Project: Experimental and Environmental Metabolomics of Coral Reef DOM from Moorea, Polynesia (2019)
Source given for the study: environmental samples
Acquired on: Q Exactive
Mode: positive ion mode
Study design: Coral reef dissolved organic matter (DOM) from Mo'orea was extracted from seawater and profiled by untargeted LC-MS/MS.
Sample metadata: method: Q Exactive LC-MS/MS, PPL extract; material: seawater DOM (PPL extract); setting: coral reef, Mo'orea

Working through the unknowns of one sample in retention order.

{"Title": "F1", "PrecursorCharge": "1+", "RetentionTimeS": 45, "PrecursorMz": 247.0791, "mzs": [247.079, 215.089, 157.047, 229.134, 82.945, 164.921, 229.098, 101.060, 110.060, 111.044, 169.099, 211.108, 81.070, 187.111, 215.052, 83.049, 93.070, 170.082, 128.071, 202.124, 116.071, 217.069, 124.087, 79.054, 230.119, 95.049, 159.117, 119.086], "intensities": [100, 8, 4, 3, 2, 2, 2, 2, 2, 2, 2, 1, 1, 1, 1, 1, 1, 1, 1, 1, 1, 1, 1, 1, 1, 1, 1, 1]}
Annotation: Tentative composition C8H16NaO7+. A better scan would help confirm this.

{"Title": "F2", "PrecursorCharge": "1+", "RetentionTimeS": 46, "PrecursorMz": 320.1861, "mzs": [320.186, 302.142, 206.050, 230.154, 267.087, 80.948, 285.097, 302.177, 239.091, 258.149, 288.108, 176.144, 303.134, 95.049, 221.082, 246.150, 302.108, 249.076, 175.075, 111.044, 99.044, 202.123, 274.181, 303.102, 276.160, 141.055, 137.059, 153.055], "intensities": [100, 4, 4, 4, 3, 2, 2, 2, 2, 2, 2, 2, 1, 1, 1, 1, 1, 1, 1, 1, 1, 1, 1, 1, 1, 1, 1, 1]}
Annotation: Tentative composition C18H26NO4+. A better scan would help confirm this. Confidence 0.83.

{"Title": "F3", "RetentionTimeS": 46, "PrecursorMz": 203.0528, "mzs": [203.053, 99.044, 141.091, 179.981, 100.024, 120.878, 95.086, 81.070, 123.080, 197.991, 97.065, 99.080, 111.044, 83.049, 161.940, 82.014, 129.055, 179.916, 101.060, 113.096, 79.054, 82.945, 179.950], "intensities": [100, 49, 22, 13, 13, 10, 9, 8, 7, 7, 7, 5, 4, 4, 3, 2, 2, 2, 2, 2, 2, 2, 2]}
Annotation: Assigned ions: 129.055 C6H9O3+, 111.044 C6H7O2+, 101.060 C5H9O2+, 99.044 C5H7O2+, 83.049 C5H7O+. Tentative composition C6H12NaO6+.

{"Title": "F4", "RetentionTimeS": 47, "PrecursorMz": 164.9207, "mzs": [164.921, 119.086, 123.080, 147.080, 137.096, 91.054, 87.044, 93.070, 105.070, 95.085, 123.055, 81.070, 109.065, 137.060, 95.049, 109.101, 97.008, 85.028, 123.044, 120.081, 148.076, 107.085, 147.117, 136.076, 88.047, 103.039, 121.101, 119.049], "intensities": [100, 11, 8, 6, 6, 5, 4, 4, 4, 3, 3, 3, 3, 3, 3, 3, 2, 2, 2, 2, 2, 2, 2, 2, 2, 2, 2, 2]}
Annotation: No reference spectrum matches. No formula scored well.

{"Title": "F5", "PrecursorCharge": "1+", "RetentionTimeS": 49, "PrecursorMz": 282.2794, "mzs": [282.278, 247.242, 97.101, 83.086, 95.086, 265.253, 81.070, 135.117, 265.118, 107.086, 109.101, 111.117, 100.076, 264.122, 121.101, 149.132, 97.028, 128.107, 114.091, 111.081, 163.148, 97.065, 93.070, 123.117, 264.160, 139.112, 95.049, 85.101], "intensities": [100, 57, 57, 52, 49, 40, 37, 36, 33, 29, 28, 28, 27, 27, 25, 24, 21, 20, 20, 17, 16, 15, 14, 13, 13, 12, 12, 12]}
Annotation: Assigned ions: 247.242 C18H31+, 97.101 C7H13+, 95.086 C7H11+, 83.086 C6H11+. Tentatively the lipid FA 18:1 amide (C18H35NO, [M+H]+). Confidence 0.62.

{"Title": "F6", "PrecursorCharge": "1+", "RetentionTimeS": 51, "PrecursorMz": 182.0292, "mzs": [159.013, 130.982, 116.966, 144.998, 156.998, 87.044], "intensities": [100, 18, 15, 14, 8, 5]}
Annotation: Likely inorganic or metal-containing ion. A better scan would help confirm this. Confidence 0.78.

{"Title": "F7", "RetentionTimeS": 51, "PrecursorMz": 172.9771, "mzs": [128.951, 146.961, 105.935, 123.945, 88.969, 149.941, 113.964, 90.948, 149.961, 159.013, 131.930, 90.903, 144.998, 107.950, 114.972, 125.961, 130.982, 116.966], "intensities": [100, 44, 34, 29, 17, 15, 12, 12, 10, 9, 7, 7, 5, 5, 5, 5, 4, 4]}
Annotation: Likely inorganic or metal-containing ion. Confidence 0.80.

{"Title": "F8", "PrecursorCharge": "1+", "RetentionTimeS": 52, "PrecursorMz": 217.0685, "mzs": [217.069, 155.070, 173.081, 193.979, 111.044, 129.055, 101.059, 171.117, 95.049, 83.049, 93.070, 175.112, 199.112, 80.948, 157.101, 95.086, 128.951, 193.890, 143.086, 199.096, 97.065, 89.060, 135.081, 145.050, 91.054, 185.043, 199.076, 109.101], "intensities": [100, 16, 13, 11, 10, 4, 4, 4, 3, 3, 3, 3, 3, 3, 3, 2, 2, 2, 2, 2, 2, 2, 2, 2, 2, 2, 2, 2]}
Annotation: Ion formula C7H14NaO6+; adduct and structure open. A better scan would help confirm this.

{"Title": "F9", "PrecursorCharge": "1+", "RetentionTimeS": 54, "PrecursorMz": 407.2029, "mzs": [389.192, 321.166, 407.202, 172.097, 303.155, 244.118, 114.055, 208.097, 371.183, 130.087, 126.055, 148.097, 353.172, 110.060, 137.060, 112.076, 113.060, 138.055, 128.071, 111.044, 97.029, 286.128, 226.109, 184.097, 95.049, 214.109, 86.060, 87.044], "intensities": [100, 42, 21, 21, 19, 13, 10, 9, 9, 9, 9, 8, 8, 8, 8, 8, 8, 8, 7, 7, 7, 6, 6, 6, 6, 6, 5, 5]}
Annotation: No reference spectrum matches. Ranked ion formulas (unconfirmed): C17H31N2O9+, score 0.79. If right, neutral C17H30N2O9, [M+H]+. Assuming C17H31N2O9+: assigned ions: 389.192 C17H29N2O8+, 321.166 C13H25N2O7+. Mass differences fit H2O to 389.192.

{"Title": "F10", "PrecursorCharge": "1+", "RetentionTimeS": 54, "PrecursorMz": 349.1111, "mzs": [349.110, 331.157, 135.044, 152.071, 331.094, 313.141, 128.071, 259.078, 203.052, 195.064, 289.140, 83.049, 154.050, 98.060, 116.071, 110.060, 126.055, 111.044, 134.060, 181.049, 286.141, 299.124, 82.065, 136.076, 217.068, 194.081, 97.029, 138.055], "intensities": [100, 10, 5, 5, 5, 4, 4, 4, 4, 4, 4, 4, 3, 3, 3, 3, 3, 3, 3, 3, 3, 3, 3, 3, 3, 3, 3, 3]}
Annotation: Tentative composition C12H22NaO10+. A better scan would help confirm this.

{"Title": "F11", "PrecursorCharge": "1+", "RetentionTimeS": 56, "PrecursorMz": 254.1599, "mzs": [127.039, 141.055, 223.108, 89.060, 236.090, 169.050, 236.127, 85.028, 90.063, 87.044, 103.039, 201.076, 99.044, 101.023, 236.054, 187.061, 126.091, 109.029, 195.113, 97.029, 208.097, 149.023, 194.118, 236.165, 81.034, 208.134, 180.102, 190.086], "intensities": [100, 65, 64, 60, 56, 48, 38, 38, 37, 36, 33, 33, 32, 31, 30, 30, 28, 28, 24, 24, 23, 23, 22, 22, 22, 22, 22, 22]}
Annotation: Ion formula C10H24NO6+; adduct and structure open. A better scan would help confirm this. Confidence 0.91.

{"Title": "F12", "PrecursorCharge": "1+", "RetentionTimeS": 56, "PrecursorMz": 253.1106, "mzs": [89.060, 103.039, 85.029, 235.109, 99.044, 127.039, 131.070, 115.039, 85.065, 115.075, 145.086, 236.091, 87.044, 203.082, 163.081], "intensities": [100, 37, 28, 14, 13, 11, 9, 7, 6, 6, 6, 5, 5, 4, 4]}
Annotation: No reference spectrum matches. Ranked ion formulas (unconfirmed): C10H21O5S+, score 0.28. Low-mass fragments fit 145.086 C7H13O3+, 131.070 C6H11O3+, 115.075 C6H11O2+, 103.039 C4H7O3+, 89.060 C4H9O2+, 85.065 C5H9O+. Possible markers: 89.060 (polyethylene glycol unit).

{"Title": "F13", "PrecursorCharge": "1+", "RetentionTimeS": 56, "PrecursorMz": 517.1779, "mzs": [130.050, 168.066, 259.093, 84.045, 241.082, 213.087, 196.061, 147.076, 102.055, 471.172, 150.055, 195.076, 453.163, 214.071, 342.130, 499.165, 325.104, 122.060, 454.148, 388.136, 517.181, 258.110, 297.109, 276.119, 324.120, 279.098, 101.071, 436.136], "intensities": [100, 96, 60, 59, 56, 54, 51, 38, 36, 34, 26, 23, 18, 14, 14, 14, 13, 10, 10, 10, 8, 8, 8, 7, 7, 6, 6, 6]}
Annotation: Fragment formulas: 168.066 C8H10NO3+, 130.050 C5H8NO3+. Tentative composition C20H29N4O12+. Likely class: Carboxylic acids and derivatives. Confidence 0.80.

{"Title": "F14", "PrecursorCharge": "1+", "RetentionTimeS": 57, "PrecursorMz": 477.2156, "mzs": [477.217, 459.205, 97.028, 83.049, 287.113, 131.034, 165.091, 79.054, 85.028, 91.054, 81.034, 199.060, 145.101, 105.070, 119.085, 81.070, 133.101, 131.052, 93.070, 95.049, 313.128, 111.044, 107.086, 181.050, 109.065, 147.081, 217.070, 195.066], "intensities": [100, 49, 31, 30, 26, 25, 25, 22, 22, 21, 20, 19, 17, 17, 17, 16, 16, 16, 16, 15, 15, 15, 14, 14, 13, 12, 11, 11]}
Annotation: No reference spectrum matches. Ranked ion formulas (unconfirmed): C22H37O9S+, score 0.35. Mass differences fit H2O to 459.205. Low-mass fragments fit 165.091 C10H13O2+, 131.034 C5H7O4+, 97.028 C5H5O2+, 91.054 C7H7+, 85.028 C4H5O2+, 83.049 C5H7O+, 81.034 C5H5O+, 79.054 C6H7+. Possible markers: 91.054 (benzyl or tropylium).

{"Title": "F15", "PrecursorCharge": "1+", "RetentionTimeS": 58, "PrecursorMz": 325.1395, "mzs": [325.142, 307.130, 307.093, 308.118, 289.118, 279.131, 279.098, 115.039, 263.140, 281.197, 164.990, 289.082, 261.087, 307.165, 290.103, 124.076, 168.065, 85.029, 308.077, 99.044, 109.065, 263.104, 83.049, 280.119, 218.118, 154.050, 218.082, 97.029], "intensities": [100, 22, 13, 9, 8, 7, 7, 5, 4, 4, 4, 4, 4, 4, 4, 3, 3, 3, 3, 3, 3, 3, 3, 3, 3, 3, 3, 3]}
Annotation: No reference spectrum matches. No formula scored well. Mass differences fit H2O to 307.130, H2O + NH3 to 290.103, 2 H2O to 289.118, C2H6O to 279.098. Low-mass fragments fit 168.065 C8H10NO3+, 154.050 C7H8NO3+, 124.076 C7H10NO+, 115.039 C5H7O3+, 109.065 C7H9O+, 99.044 C5H7O2+, 85.029 C4H5O2+, 83.049 C5H7O+.

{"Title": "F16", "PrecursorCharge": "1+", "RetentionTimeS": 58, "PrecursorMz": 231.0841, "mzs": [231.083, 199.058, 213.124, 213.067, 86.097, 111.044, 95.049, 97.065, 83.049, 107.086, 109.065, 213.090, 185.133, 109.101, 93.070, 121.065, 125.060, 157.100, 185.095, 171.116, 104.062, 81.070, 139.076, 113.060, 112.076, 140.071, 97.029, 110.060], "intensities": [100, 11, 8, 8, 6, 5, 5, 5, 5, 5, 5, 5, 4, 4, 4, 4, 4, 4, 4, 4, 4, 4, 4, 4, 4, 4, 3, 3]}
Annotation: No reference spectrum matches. No formula scored well. Mass differences fit CH4O to 199.058. Low-mass fragments fit 140.071 C7H10NO2+, 121.065 C8H9O+, 112.076 C6H10NO+, 110.060 C6H8NO+, 107.086 C8H11+, 95.049 C6H7O+, 93.070 C7H9+, 81.070 C6H9+.

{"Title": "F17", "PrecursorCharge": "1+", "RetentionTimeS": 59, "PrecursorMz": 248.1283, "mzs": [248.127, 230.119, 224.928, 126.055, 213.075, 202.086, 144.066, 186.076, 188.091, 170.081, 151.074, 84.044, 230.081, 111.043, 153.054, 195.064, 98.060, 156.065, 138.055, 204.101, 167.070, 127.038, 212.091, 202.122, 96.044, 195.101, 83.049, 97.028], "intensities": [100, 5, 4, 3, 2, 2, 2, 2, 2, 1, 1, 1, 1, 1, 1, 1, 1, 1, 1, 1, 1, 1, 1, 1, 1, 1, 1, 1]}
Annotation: Fragment formulas: 202.086 C12H12NO2+, 144.066 C6H10NO3+, 126.055 C6H8NO2+. Tentative composition C14H18NO3+. Confidence 0.67.

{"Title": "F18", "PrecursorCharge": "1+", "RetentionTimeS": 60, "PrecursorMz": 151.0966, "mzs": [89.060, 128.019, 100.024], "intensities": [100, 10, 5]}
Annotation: [M+H]+ of C6H14O4, probably Triethylene glycol, OCCOCCOCCO. Likely class: Organooxygen compounds. Confidence 0.80.
Ranked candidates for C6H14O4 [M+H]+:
  Triethylene glycol, OCCOCCOCCO, p=0.80
  not listed, p=0.20

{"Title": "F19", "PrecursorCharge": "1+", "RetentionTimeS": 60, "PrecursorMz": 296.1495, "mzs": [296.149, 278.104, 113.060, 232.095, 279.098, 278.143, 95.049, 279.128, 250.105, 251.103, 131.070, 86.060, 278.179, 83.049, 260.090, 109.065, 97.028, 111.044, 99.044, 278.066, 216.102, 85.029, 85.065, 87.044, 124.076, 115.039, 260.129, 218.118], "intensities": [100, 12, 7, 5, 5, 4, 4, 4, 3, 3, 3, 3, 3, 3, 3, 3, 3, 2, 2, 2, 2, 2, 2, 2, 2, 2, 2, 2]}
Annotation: Ion formula C15H22NO5+; adduct and structure open. This ion alone may not settle the call. Confidence 0.96.
